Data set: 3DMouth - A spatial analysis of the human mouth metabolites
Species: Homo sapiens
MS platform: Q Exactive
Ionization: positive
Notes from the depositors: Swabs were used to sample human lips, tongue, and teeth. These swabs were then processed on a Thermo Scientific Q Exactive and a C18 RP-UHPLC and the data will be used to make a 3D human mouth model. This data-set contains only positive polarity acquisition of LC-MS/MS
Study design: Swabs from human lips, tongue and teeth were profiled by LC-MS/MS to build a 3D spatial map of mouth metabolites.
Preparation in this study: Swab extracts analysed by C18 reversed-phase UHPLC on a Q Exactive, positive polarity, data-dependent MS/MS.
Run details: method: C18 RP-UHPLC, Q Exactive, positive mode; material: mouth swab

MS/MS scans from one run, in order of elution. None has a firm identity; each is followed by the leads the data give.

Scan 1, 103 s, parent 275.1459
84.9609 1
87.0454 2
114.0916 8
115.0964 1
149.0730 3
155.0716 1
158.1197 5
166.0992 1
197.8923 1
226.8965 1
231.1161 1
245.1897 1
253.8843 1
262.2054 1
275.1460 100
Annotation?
Tentative composition C11H24NaO6+. This ion alone may not settle the call.

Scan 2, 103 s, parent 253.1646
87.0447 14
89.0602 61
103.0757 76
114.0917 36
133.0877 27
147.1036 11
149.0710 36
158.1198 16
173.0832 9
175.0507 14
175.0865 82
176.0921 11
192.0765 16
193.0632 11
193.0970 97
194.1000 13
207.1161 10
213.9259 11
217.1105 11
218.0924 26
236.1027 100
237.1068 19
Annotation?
Fragments: 103.0757 C5H11O2+, 89.0602 C4H9O2+. Composition C11H25O6+; not identified further. Much of the strong signal is not assigned to this ion.

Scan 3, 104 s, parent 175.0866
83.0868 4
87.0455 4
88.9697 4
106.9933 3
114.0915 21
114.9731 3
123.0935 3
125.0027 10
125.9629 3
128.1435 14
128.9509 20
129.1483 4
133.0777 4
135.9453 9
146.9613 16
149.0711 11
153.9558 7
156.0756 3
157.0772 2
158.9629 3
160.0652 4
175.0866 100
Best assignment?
Precursor loses H2O to 157.0772. By mass alone: 123.0935 C7H11N2+, 83.0868 C6H11+. No confident formula. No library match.
